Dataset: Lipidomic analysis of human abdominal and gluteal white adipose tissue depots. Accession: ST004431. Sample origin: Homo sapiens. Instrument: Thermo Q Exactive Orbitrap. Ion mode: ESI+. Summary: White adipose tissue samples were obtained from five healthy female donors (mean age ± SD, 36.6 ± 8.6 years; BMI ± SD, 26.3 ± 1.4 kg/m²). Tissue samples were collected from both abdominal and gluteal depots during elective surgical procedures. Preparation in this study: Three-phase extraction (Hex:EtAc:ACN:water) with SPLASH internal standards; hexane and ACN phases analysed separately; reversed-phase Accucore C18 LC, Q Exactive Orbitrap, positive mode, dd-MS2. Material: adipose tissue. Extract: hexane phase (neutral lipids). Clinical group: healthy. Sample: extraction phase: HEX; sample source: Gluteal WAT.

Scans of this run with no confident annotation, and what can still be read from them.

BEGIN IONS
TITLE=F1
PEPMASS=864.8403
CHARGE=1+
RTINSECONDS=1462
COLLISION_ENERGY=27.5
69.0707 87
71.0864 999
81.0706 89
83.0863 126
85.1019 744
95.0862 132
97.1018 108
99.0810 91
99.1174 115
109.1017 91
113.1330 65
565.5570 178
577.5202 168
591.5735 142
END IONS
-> Ion formula probably C55H110NO5+.
Peak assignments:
- 591.5735 C39H75O3+
- 565.5570 C37H73O3+
- 113.1330 C8H17+
- 109.1017 C8H13+
- 99.1174 C7H15+
- 99.0810 C6H11O+
- 97.1018 C7H13+
- 95.0862 C7H11+
- 85.1019 C6H13+
- 83.0863 C6H11+
- 81.0706 C6H9+
- 71.0864 C5H11+
- 69.0707 C5H9+

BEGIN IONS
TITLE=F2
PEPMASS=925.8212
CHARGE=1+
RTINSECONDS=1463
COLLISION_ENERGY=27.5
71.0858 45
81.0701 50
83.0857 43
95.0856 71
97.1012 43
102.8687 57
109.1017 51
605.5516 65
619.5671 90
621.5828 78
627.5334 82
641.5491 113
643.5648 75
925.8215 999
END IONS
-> Ion formula probably C58H110NaO6+.
Peak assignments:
- 925.8215 C58H110NaO6+ (precursor)
- 643.5648 C40H76NaO4+
- 641.5491 C40H74NaO4+
- 627.5334 C39H72NaO4+
- 109.1017 C8H13+
- 97.1012 C7H13+
- 95.0856 C7H11+
- 83.0857 C6H11+
- 81.0701 C6H9+
- 71.0858 C5H11+

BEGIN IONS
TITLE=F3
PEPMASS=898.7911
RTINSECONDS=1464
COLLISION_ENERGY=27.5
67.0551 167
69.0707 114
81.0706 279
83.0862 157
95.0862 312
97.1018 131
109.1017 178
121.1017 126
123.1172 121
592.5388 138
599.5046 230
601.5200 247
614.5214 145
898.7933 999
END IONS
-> Ion formula probably C56H106NaO6+.

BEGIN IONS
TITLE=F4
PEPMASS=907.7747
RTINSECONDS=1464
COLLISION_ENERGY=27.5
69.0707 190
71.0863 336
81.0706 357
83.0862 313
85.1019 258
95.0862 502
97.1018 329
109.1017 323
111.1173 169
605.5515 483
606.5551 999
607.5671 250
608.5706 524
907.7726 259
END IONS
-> The ion is C57H104NaO6+. Class: Glycerolipids. This scan alone may not settle the call. The spectrum may be mixed.
Peak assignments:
- 907.7726 C57H104NaO6+ (precursor)
- 111.1173 C8H15+
- 109.1017 C8H13+
- 97.1018 C7H13+
- 95.0862 C7H11+
- 85.1019 C6H13+
- 83.0862 C6H11+
- 81.0706 C6H9+
- 71.0863 C5H11+
- 69.0707 C5H9+

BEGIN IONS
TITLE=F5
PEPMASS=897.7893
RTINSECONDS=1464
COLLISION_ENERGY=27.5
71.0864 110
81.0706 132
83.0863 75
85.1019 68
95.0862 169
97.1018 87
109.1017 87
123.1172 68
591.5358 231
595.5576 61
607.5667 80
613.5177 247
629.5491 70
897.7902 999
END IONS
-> Ion formula probably C56H106NaO6+.
Peak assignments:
- 897.7902 C56H106NaO6+ (precursor)
- 629.5491 C39H74NaO4+
- 613.5177 C38H70NaO4+
- 109.1017 C8H13+
- 97.1018 C7H13+
- 95.0862 C7H11+
- 85.1019 C6H13+
- 83.0863 C6H11+
- 81.0706 C6H9+
- 71.0864 C5H11+

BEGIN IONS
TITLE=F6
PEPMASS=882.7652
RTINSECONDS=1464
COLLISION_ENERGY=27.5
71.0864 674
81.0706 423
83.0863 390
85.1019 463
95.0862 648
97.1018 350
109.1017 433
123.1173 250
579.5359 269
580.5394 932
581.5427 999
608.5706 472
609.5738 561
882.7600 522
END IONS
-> Low-mass fragments fit 109.1017 C8H13+, 97.1018 C7H13+, 95.0862 C7H11+, 85.1019 C6H13+, 83.0863 C6H11+, 81.0706 C6H9+, 71.0864 C5H11+. The spectrum may be mixed.

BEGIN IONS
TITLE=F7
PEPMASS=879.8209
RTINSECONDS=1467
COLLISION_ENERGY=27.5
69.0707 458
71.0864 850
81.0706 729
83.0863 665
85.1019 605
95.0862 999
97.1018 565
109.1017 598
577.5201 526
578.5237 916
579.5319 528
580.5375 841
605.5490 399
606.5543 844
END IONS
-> Low-mass fragments fit 109.1017 C8H13+, 97.1018 C7H13+, 95.0862 C7H11+, 85.1019 C6H13+, 83.0863 C6H11+, 81.0706 C6H9+, 71.0864 C5H11+, 69.0707 C5H9+.

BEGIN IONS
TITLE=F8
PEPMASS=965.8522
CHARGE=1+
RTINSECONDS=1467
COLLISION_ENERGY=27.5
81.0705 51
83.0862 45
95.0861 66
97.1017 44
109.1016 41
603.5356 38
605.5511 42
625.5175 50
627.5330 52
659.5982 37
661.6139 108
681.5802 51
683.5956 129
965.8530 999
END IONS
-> The ion is C61H114NaO6+. Class: Glycerolipids.
Peak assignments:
- 965.8530 C61H114NaO6+ (precursor)
- 681.5802 C43H78NaO4+
- 627.5330 C39H72NaO4+
- 625.5175 C39H70NaO4+
- 109.1016 C8H13+
- 97.1017 C7H13+
- 95.0861 C7H11+
- 83.0862 C6H11+
- 81.0705 C6H9+

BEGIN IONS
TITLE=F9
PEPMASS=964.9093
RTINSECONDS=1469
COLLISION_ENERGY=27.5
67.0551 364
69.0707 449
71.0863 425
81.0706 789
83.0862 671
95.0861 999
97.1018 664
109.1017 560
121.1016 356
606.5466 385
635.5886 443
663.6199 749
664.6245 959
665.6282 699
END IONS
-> Low-mass fragments fit 109.1017 C8H13+, 97.1018 C7H13+, 95.0861 C7H11+, 83.0862 C6H11+, 81.0706 C6H9+, 71.0863 C5H11+, 69.0707 C5H9+, 67.0551 C5H7+.

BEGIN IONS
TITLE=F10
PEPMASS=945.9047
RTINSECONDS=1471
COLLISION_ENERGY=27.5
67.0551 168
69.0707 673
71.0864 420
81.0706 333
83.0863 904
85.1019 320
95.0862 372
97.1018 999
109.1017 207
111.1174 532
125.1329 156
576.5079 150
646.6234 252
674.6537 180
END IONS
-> Ion formula probably C61H118NO5+.

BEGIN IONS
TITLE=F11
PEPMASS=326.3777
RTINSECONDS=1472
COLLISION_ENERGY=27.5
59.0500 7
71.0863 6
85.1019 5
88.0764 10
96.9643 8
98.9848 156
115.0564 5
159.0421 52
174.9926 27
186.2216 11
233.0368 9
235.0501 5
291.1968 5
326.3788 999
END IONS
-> Ion formula probably C22H48N+.

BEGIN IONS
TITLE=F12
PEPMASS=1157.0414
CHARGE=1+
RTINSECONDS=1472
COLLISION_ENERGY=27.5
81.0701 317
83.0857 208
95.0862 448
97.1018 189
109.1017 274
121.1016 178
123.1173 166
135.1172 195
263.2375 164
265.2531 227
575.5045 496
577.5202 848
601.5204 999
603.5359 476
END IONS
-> Ion C73H138NO8+, likely [M+NH4]+ of C73H134O8; structure open. Some main peaks are unassigned, so the spectrum may be mixed.

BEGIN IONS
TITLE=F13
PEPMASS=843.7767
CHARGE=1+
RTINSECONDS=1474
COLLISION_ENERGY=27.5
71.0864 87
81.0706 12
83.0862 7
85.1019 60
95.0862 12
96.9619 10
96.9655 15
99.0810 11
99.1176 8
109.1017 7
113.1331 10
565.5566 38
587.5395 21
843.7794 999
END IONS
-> Ion C53H104NaO5+, likely [M+Na]+ of C53H104O5; structure open. Class: Glycerolipids.
Peak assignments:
- 843.7794 C53H104NaO5+ (precursor)
- 587.5395 C37H72NaO3+
- 565.5566 C37H73O3+
- 113.1331 C8H17+
- 109.1017 C8H13+
- 99.1176 C7H15+
- 99.0810 C6H11O+
- 95.0862 C7H11+
- 85.1019 C6H13+
- 83.0862 C6H11+
- 81.0706 C6H9+
- 71.0864 C5H11+

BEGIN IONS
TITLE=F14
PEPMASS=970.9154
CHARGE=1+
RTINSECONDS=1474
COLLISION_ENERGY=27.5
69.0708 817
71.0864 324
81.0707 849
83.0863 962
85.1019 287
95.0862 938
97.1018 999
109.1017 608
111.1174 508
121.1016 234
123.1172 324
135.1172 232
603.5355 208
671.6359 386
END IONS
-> Ion formula probably C63H120NO5+.
Peak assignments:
- 671.6359 C45H83O3+
- 603.5355 C39H71O4+
- 111.1174 C8H15+
- 109.1017 C8H13+
- 97.1018 C7H13+
- 95.0862 C7H11+
- 85.1019 C6H13+
- 83.0863 C6H11+
- 81.0707 C6H9+
- 71.0864 C5H11+
- 69.0708 C5H9+

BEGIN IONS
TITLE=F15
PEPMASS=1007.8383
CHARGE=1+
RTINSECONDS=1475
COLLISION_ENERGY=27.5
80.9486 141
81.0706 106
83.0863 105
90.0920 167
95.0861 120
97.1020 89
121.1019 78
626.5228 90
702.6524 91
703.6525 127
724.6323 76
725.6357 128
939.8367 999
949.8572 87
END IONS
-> Ion formula probably C63H116KO6+. Another ion of the same compound would help confirm this.
